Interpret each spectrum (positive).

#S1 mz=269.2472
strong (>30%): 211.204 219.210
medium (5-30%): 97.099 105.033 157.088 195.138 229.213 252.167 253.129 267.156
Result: Best ion formula, uncertain: C17H33O2+. Observed at 1.1 min.

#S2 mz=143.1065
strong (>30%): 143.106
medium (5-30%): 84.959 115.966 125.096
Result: Likely formula C8H14O2 ([M+H]+, ion C8H15O2+). Observed at 1.1 min.

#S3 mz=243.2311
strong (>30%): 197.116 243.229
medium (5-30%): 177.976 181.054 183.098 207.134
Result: Best ion formula, uncertain: C15H31O2+. A better scan would help confirm this. Observed at 1.3 min.

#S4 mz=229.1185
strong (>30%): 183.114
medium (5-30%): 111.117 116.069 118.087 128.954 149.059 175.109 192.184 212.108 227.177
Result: Neutral losses: CH2O2 to 183.114. By mass alone: 118.087 C5H12NO2+, 111.117 C8H15+. Observed at 1.5 min.

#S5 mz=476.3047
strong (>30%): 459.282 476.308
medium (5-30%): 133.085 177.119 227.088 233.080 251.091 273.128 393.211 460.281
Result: Best ion formula, uncertain: C20H46NO11+. A better scan would help confirm this. Observed at 2.2 min.

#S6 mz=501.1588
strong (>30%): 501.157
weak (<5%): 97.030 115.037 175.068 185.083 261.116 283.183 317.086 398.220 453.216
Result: Best ion formula, uncertain: C20H30NaO13+. A better scan would help confirm this. Observed at 2.3 min.

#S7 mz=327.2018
strong (>30%): 327.201 [precursor]
medium (5-30%): 89.060 [C4H9O2+] 133.086 [C6H13O3+] 177.114 221.137 [C10H21O5+] 283.176 [C12H27O7+ (C2H4O lost)]
weak (<5%): 178.117 222.138 239.149 [C10H23O6+ (C4H8O2 lost)] 265.170
Result: [M+H]+ of C14H30O8; best candidate, uncertain: heptaethylene glycol, OCCOCCOCCOCCOCCOCCOCCO. Class: Organooxygen compounds. A better scan would help confirm this. Observed at 2.3 min.
Candidates for C14H30O8 [M+H]+, with the chance of each: heptaethylene glycol, OCCOCCOCCOCCOCCOCCOCCO 0.57; other 0.43

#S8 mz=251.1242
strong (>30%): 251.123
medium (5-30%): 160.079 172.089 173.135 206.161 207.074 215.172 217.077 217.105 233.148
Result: Best ion formula, uncertain: C12H20NaO4+. A better scan would help confirm this. Observed at 2.4 min.

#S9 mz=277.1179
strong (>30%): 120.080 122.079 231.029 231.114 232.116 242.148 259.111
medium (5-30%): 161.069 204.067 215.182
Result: Neutral losses: CH2O2 to 231.114. Observed at 2.6 min.

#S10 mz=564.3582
strong (>30%): 547.333 [C24H51O13+ (NH3 lost)] 564.358 [precursor]
medium (5-30%): 133.086 [C6H13O3+] 134.089 177.115 548.331
weak (<5%): 89.061 [C4H9O2+] 231.098 415.249 [C18H39O10+] 503.306 [C22H47O12+ (C2H7NO lost)]
Result: Best ion formula, uncertain: C24H54NO13+. Observed at 2.6 min.

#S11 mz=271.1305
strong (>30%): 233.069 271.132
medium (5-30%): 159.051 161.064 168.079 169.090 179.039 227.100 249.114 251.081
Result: Unassigned. Observed at 2.8 min.

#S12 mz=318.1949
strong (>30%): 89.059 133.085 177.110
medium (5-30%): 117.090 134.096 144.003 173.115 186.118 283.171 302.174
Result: By mass alone: 134.096 C9H12N+, 89.059 C4H9O2+. Commonly read as 89.059 (polyethylene glycol unit), though other structures fit. Observed at 3.0 min.

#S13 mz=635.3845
strong (>30%): 133.087 [C6H13O3+ from *CCOCCOCCO] 635.384 [precursor]
medium (5-30%): 89.061 [C4H9O2+ from *CCOCCO] 177.111 [C8H17O4+ from *CCOCCOCCOCCO] 178.120 219.122 [C10H19O5+] 221.135 265.172 309.194 397.241 [C18H37O9+ from *CCOCCOCCOCCOCCOCCOCCOCCOCCO]
Result: Likely HO-PEG14-OH, OCCOCCOCCOCCOCCOCCOCCOCCOCCOCCOCCOCCOCCOCCO (C28H58O15, [M+H]+). Observed at 3.0 min.
Candidates for C28H58O15 [M+H]+, with the chance of each: HO-PEG14-OH, OCCOCCOCCOCCOCCOCCOCCOCCOCCOCCOCCOCCOCCOCCO 0.83; other 0.17

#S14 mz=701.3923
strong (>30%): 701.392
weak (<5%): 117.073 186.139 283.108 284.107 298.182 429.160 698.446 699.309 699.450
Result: Best ion formula, uncertain: C30H62NaO16+. Another ion of the same compound would help confirm this. Observed at 3.0 min.

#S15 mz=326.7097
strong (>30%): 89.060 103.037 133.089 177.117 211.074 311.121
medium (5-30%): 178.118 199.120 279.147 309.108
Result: By mass alone: 89.060 C4H9O2+. Commonly read as 89.060 (polyethylene glycol unit), though other structures fit. Observed at 3.0 min.

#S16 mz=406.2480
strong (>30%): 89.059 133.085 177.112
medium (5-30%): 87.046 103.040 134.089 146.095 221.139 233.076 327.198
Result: By mass alone: 89.059 C4H9O2+. Commonly read as 89.059 (polyethylene glycol unit), though other structures fit. Observed at 3.3 min.

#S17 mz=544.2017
strong (>30%): 181.050 [C9H9O4+] 233.080 [C13H13O4+] 337.104 343.100 [C15H19O9+]
medium (5-30%): 155.067 185.080 [C9H13O4+] 199.062 325.090 [C15H17O8+] 333.201 335.177
Result: Composition C24H34NO13+; not identified further. A better scan would help confirm this. Observed at 3.3 min.

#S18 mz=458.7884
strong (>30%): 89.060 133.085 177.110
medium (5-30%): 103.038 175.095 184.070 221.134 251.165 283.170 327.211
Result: By mass alone: 103.038 C4H7O3+, 89.060 C4H9O2+. Commonly read as 89.060 (polyethylene glycol unit), though other structures fit. Observed at 3.4 min.

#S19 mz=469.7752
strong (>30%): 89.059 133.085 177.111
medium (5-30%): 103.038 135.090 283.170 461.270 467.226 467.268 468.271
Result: By mass alone: 103.038 C4H7O3+, 89.059 C4H9O2+. Commonly read as 89.059 (polyethylene glycol unit), though other structures fit. Observed at 3.4 min.

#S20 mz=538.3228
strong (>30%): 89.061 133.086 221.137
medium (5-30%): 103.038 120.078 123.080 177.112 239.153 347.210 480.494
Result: By mass alone: 103.038 C4H7O3+, 89.061 C4H9O2+. Commonly read as 89.061 (polyethylene glycol unit), though other structures fit. Observed at 3.5 min.

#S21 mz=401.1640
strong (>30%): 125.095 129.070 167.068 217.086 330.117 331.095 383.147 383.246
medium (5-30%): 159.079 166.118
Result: By mass alone: 129.070 C10H9+. Observed at 3.6 min.

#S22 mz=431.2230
strong (>30%): 89.059 [C4H9O2+] 133.085 [C6H13O3+] 431.227 [precursor]
medium (5-30%): 93.078 131.067 135.088 177.113 221.140 [C10H21O5+] 293.212 [C18H29O3+] 353.209
Result: Likely formula C19H36O9 ([M+Na]+, ion C19H36NaO9+). Another ion of the same compound would help confirm this. Observed at 3.7 min.

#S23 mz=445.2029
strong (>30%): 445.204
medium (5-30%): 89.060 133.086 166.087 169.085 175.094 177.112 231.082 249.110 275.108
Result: By mass alone: 89.060 C4H9O2+. Commonly read as 89.060 (polyethylene glycol unit), though other structures fit. Observed at 3.7 min.

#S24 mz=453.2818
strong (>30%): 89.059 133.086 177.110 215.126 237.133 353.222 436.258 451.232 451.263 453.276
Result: Neutral losses: NH3 to 436.258. By mass alone: 89.059 C4H9O2+. Commonly read as 89.059 (polyethylene glycol unit), though other structures fit. Observed at 3.7 min.

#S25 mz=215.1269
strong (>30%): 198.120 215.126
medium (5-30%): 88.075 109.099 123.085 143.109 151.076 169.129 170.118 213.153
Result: Composition C11H19O4+; not identified further. A better scan would help confirm this. Observed at 3.8 min.

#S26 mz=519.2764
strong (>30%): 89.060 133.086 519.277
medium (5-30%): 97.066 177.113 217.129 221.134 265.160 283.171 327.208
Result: By mass alone: 97.066 C6H9O+, 89.060 C4H9O2+. Commonly read as 89.060 (polyethylene glycol unit), though other structures fit. Observed at 3.8 min.

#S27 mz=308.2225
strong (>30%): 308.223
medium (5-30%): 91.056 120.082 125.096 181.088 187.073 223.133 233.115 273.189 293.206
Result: Best ion formula, uncertain: C18H30NO3+. Observed at 3.8 min.

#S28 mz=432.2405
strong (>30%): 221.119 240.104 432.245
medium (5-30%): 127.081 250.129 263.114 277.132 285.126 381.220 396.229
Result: Not annotated. Observed at 3.8 min.

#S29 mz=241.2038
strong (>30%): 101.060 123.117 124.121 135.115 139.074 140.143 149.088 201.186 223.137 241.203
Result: By mass alone: 140.143 C9H18N+. Observed at 3.8 min.

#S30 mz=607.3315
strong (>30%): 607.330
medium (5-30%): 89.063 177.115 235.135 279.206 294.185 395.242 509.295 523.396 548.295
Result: Best ion formula, uncertain: C27H52NaO13+. Another ion of the same compound would help confirm this. Observed at 3.9 min.

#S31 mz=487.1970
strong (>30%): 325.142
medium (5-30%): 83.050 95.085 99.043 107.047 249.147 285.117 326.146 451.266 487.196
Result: Neutral losses: C6H10O5 to 325.142. By mass alone: 95.085 C7H11+. Observed at 4.1 min.

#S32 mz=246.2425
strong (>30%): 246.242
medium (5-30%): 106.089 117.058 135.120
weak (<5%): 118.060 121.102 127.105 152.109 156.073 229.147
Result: Best ion formula, uncertain: C14H32NO2+. A better scan would help confirm this. Observed at 4.1 min.

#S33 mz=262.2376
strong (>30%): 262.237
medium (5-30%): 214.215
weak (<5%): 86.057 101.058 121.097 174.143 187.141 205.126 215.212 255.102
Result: Composition C14H32NO3+; not identified further. A better scan would help confirm this. Observed at 4.2 min.

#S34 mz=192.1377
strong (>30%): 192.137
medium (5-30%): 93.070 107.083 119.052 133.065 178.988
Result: Best ion formula, uncertain: C12H18NO+. Observed at 4.2 min.

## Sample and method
Species: Homo sapiens
Acquired on: maXis
Preparation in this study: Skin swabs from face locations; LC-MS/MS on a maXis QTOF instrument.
Treatment: Colgate facial cleanser
Material: facial skin swab
Time: day 1, 4 hours after first use
Project: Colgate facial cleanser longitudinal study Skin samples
Keywords: Facial cleanser, skin, temporal
